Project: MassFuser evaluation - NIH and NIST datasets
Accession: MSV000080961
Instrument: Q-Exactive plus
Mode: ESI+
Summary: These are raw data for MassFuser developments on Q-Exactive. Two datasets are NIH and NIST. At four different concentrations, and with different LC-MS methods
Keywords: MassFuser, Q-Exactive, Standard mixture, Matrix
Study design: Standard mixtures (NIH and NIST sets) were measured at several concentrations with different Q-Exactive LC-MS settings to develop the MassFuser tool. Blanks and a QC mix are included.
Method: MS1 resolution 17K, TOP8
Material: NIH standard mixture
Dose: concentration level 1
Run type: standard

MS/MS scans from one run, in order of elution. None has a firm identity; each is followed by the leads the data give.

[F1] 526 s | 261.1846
57.0704 92 C4H9+
67.0546 46 C5H7+
71.0859 86 C5H11+
77.0389 436 C6H5+
79.0545 47 C6H7+
81.0701 92 C6H9+
95.0492 76 C6H7O+
105.0336 999 C7H5O+
107.0492 51 C7H7O+
205.0500 114
219.0656 76
261.1850 107 precursor
Best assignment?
Tentatively 1-phenylundecane-1,3-dione, CCCCCCCCC(=O)CC(=O)c1ccccc1 (C17H24O2, [M+H]+).
Possible structures for C17H24O2 [M+H]+ (probability): 0.50 1-phenylundecane-1,3-dione, CCCCCCCCC(=O)CC(=O)c1ccccc1; 0.03 9-methyl-1-phenyldecane-1,3-dione, CC(C)CCCCCC(=O)CC(=O)c1ccccc1; 0.47 not listed

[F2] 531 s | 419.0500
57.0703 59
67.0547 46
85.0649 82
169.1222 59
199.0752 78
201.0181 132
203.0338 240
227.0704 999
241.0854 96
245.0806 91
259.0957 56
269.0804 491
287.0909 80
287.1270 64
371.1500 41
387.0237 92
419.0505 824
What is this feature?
Low-mass fragments fit 85.0649 C5H9O+, 57.0703 C4H9+. Ranked ion formulas (unconfirmed): C17H17NaO9P+, score 0.19; C18H17ClNaO8+, score 0.10. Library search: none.

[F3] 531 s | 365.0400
263.0909 91
286.0821 62
289.0266 49 C15H10ClO4+ loss of C2H4O3
291.0051 80 C14H8ClO5+ loss of C3H6O2
305.0207 116 C15H10ClO5+ loss of C2H4O2
305.1375 149
306.0282 999 C15H11ClO5+•
307.0323 62
315.0529 72
321.0522 667 C16H14ClO5+ loss of CO2
322.0553 49
333.0157 355 C16H10ClO6+ loss of CH4O
334.0193 40
365.0424 54 precursor
Annotation?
Likely formula C17H13ClO7 ([M+H]+, ion C17H14ClO7+).
Possible structures for C17H13ClO7 [M+H]+ (probability): 0.09 COC(=O)C1=CC(=O)C=C(OC)C12Oc1c(Cl)c(C)cc(O)c1C2=O; 0.04 COC(=O)C1=CC(=O)C=C(OC)C12Oc1cc(C)c(Cl)c(O)c1C2=O; 0.87 not listed

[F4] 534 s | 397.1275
285.0751 48 C16H13O5+
291.1006 212 C19H15O3+
300.0985 107 C17H16O5+•
305.0797 97 C19H13O4+ loss of C3H8O3
306.0283 244
306.0830 51
307.0950 69 C19H15O4+ loss of C3H6O3
320.1038 464 C20H16O4+•
321.0519 239
321.1111 745 C20H17O4+ loss of C2H4O3
322.1147 88
333.0156 127
351.0850 43 C20H15O6+ loss of C2H6O
351.1227 234 C21H19O5+ loss of CH2O2
366.1098 999 C21H18O6+•
367.1164 123 C21H19O6+ loss of CH2O
382.1044 59
397.1285 42 precursor
Best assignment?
Likely formula C22H20O7 ([M+H]+, ion C22H21O7+).
Possible structures (probability): 0.13 COc1cc2c(c(OC)c1OC)-c1cc3c(cc1C=C1COC(=O)C1C2)OCO3 as [M+H]+ (in silico); 0.07 COc1cc2c(c(OC)c1OC)-c1cc3c(cc1C(O)C1COC(=O)C1C2)OCO3 as [M+H-H2O]+; 0.07 COc1cc2c(c(OC)c1OC)-c1cc3c(cc1C1C4COC(=O)C4C21)OCO3 as [M+H]+; 0.04 COc1cc2c(c(OC)c1OC)-c1cc3c(cc1C=C1C(=O)OCC1C2)OCO3 as [M+H]+ (in silico); 0.69 not listed

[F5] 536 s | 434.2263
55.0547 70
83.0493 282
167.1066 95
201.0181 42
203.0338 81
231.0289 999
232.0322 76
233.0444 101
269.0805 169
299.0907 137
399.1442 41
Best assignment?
Low-mass fragments fit 83.0493 C5H7O+, 55.0547 C4H7+. No formula scored well. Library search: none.

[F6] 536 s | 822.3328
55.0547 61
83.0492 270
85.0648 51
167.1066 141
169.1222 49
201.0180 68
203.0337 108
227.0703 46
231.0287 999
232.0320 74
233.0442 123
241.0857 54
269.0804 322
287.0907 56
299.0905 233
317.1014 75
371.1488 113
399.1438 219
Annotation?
Low-mass fragments fit 83.0492 C5H7O+, 55.0547 C4H7+. No formula scored well. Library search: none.

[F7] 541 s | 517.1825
59.0608 233
60.0448 85
67.0546 44 C5H7+
83.0493 43 C5H7O+
95.0491 120 C6H7O+
100.1121 54
101.0710 999
149.0233 67 C8H5O3+
157.1012 71 C12H13+
161.0598 52 C10H9O2+
171.0806 41 C12H11O+
175.0755 144 C11H11O2+
185.0961 135 C13H13O+
203.0703 150 C12H11O3+
203.1065 168 C13H15O2+
213.0911 134 C14H13O2+
217.0856 50 C13H13O3+
229.0858 47 C14H13O3+
231.0290 42 C12H7O5+
231.1015 250 C14H15O3+
232.0354 43
241.0859 130 C15H13O3+
257.0805 82 C15H13O4+
259.0962 336 C15H15O4+
Best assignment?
Tentative composition C30H29O8+. This ion alone may not settle the call.

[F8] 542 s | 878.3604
55.0547 54 C4H7+
83.0493 284 C5H7O+
167.1067 177 C10H15O2+
231.0288 999 C12H7O5+
232.0320 68
233.0444 148 C12H9O5+
299.0906 297 C17H15O5+
317.1018 122 C17H17O6+
399.1441 410 C22H23O7+
400.1476 61
462.2122 42 C24H32NO8+
Best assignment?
Likely formula C23H26O8 ([2M+NH4]+, ion C46H56NO16+). Class: Coumarins and derivatives. This ion alone may not settle the call.

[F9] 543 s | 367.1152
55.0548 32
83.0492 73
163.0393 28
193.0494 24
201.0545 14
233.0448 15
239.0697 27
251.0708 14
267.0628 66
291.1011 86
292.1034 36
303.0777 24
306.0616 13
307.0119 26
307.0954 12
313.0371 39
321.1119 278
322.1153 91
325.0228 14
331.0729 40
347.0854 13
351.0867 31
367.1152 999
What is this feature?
Tentative composition C19H20NaO6+.

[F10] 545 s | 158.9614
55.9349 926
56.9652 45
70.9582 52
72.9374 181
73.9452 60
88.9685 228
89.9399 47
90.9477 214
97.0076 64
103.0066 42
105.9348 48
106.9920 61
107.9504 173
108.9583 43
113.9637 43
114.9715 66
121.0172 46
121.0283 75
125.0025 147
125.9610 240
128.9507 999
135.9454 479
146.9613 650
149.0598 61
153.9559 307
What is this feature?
Reads as inorganic or metal-containing ion.

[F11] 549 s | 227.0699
55.9349 16
69.0703 12
84.9599 6
90.9767 30
95.0856 6
105.9348 16
109.1013 6
121.1008 7
123.0442 7 C7H7O2+
123.9453 14
124.0474 13
128.0619 14 C10H8+•
128.9508 33
135.9456 8
143.0856 36 C11H11+ loss of C3O3
146.9616 25
153.0703 7 C12H9+ loss of C2H2O3
155.0854 15 C12H11+ loss of C2O3
159.0441 14 C10H7O2+ loss of C4H4O
163.9403 83
171.0447 7 C11H7O2+ loss of C3H4O
171.0806 43 C12H11O+ loss of C2O2
181.0645 7 C13H9O+ loss of CH2O2
181.9506 49
186.9563 23
199.0388 121 C12H7O3+ loss of C2H4
199.0752 101 C13H11O2+ loss of CO
227.0704 999 precursor
Annotation?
Tentative composition C14H11O3+.

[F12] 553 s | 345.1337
55.0547 398 C4H7+
83.0492 999 C5H7O+
175.0390 51 C10H7O3+
187.0389 209 C11H7O3+
191.0338 55 C10H7O4+
227.0703 511 C14H11O3+
228.0736 40
245.0806 58 C14H13O4+
330.0730 49
Best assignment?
[M+H]+ of C19H20O6; a weak lead is Lasepitin, CC=C(C)C(=O)OC1c2c(ccc3ccc(=O)oc23)OC(C)(C)C1O or something close to it.
Possible structures for C19H20O6 [M+H]+ (probability): 0.24 Isolaserpitin, CC=C(C)C(=O)OC1C(O)c2c(ccc3ccc(=O)oc23)OC1(C)C; 0.06 Lasepitin, CC=C(C)C(=O)OC1c2c(ccc3ccc(=O)oc23)OC(C)(C)C1O; 0.06 CC=C(C)C(=O)OC1c2c(ccc3ccc(=O)oc23)OC1C(C)(C)O; 0.04 CC(C)=CC(=O)OC1C(O)c2c(ccc3ccc(=O)oc23)OC1(C)C; 0.60 not listed

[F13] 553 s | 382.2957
81.0700 90 C6H9+
95.0854 74 C7H11+
105.0698 53 C8H9+
107.0855 166 C8H11+
119.0856 45 C9H11+
121.1010 55 C9H13+
123.1168 45 C9H15+
133.1011 50 C10H13+
135.1172 56 C10H15+
145.1012 94 C11H13+
147.1165 83 C11H15+
149.1331 57 C11H17+
159.1170 86 C12H15+
161.1328 74 C12H17+
173.1325 66 C13H17+
175.0278 73
201.1638 278 C15H21+
203.1796 712 C15H23+
204.1828 58
227.1796 312
241.1952 69
245.1903 84
251.1797 81 C19H23+
269.1898 140 C19H25O+
287.2001 999 C19H27O2+ loss of C3H13NO2
288.2044 105
305.2104 217 C19H29O3+ loss of C3H11NO
327.0861 45
What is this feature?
Tentative composition C22H40NO4+.

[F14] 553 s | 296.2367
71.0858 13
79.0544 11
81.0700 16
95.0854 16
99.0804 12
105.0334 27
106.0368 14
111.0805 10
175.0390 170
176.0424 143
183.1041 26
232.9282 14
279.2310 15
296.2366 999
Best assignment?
Low-mass fragments fit 95.0854 C7H11+, 81.0700 C6H9+, 79.0544 C6H7+, 71.0858 C5H11+. No formula scored well. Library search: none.

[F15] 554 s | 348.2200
55.0546 41 C4H7+
57.0703 66 C4H9+
71.0858 999 C5H11+
72.0891 107
83.0494 68 C5H7O+
99.0804 845 C6H11O+
100.0837 90
109.0283 43 C6H5O2+
121.0646 42 C8H9O+
175.0753 46 C11H11O2+
203.0706 43
203.1429 58 C14H19O+
213.1273 154
214.1304 52
227.0702 60
228.0737 42
231.1378 165
232.1413 55
245.0806 69
246.0836 42
249.1482 195
250.1514 74
Annotation?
Tentative composition C17H34NO4S+.

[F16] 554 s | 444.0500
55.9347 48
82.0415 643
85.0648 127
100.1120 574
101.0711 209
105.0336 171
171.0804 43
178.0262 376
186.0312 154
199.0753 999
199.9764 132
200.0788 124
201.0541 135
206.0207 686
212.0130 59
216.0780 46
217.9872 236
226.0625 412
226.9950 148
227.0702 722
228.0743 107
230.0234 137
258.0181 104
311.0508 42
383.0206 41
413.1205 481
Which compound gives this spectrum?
Low-mass fragments fit 101.0711 C4H9N2O+, 100.1120 C6H14N+. Ranked ion formulas (unconfirmed): C19H14N3O8S+, score 0.20. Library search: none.

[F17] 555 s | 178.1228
58.0656 206 C3H8N+ dimethyliminium
91.0542 121 C7H7+ loss of C4H9NO
119.0492 525 C8H7O+ (*CC(=O)c1ccccc1)
120.0526 21
121.0178 30
121.0281 25
128.9509 52
146.9613 31
149.0599 50
178.1226 999 precursor
What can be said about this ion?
Likely trimethyl(phenacyl)azanium, C[N+](C)(C)CC(=O)c1ccccc1 (C11H16NO, [M]+). This scan alone may not settle the call.
Possible structures for C11H16NO [M]+ (probability): 0.72 trimethyl(phenacyl)azanium, C[N+](C)(C)CC(=O)c1ccccc1; 0.28 not listed

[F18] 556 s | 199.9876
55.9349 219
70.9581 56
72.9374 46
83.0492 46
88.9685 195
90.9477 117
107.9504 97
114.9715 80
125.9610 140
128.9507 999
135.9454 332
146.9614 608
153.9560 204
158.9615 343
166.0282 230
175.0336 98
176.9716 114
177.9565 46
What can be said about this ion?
Reads as inorganic or metal-containing ion.

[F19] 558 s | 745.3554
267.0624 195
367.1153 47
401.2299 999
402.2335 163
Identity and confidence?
Ranked ion formulas (unconfirmed): C36H58O14P+, score 0.19. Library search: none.
